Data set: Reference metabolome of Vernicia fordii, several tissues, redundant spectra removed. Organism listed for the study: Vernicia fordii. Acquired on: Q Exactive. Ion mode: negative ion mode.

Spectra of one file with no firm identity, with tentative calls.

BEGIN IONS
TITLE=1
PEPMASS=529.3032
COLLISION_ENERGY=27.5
59.013 8
71.013 5
89.023 5
101.023 6
195.139 9 C12H19O2-
223.134 6 C13H19O3-
253.093 33 C9H17O8-
275.202 6 C18H27O2-
293.213 100 C18H29O3-
294.216 11
END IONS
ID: A weak lead: MGMG 18:3;O, C27H46O10, [M-H]-. (p = 0.59)

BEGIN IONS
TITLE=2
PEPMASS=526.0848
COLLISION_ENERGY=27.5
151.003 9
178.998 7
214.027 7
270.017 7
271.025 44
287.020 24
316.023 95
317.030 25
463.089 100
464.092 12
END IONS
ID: Not annotated.

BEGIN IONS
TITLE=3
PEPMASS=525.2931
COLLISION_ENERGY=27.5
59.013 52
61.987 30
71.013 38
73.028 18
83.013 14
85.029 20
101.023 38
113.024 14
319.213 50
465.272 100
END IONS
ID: Mass differences fit C2H4O2 to 465.272. Formula candidates: C25H41N4O8-, score 0.15.

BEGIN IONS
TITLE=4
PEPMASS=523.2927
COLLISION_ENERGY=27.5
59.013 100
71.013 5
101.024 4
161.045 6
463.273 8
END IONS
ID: Formula candidates: C29H39N4O5-, score 0.17.

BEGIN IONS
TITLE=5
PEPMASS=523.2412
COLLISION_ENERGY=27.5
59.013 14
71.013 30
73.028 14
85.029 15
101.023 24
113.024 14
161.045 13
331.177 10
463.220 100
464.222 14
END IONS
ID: Mass differences fit C2H4O2 to 463.220. Formula candidates: C24H35N4O9-, score 0.09.

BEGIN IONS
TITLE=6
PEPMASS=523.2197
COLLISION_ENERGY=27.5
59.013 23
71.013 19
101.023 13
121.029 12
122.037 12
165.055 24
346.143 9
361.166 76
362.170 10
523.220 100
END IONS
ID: Mass differences fit C6H10O5 to 361.166. Formula candidates: C27H31N4O7-, score 0.15.

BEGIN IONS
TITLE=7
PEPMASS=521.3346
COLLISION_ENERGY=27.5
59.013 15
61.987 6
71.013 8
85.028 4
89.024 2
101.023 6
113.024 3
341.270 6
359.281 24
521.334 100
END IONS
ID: Mass differences fit C6H10O5 to 359.281. Formula candidates: C27H45N4O6-, score 0.22.

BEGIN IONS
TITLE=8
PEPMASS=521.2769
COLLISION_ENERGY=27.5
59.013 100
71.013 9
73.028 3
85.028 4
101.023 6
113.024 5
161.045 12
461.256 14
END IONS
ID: Best ion formula, uncertain: C28H41O9-.

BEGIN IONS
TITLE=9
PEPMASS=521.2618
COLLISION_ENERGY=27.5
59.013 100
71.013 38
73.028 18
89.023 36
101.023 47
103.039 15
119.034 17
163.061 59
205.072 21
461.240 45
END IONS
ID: Mass differences fit C2H4O2 to 461.240. Formula candidates: C25H37N4O8-, score 0.14.

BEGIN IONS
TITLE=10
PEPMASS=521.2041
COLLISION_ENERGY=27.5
59.013 9
71.013 8
101.023 6
123.008 13
125.024 16 C6H5O3-
151.003 8
168.006 5 C7H4O5-•
169.014 21 C7H5O5-
211.025 6 C9H7O6-
521.205 100 C26H33O11- (precursor)
END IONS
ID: C26H33O11-; most likely C26H34O11 as [M-H]-. No structure assigned. (p = 0.81).
Chance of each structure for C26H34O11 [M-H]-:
  CC1=CC(=O)CC(C)(C)C1C=CC(C)OC1OC(COC(=O)c2cc(O)c(O)c(O)c2)C(O)C(O)C1O 0.32
  other 0.68

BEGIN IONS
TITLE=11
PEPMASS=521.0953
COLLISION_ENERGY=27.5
59.013 17
71.013 19
96.959 23
125.024 20 C6H5O3-
169.014 27 C7H5O5-
312.963 21
327.987 40
343.010 87
491.048 24 C21H15O14- (loss of C2H6)
521.096 100 C23H21O14- (precursor)
END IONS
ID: [M-H]- of C23H22O14; a weak lead is COc1c(OC)c2oc(=O)c3cc(OC4OC(CO)C(O)C(O)C4O)c(OC)c4oc(=O)c(c1O)c2c43 or something close to it. (p = 0.52)

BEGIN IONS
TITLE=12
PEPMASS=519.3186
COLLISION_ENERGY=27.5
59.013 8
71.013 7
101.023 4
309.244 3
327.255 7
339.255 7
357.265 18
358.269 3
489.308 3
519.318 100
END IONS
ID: Mass differences fit CH2O to 489.308, C6H10O5 to 357.265, C6H12O6 to 339.255. Formula candidates: C27H43N4O6-, score 0.45.

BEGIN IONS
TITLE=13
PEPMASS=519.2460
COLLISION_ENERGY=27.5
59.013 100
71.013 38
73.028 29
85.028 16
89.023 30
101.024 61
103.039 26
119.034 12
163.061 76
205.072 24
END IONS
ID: Formula candidates: C25H35N4O8-, score 0.17.

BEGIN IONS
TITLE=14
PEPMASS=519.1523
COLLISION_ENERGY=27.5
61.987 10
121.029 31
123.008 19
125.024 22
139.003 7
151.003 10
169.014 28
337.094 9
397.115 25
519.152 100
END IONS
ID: Formula candidates: C26H23N4O8-, score 0.14.

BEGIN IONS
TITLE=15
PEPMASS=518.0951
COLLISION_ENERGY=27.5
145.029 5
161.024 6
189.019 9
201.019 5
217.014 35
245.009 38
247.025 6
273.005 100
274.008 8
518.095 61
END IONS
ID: Unknown.
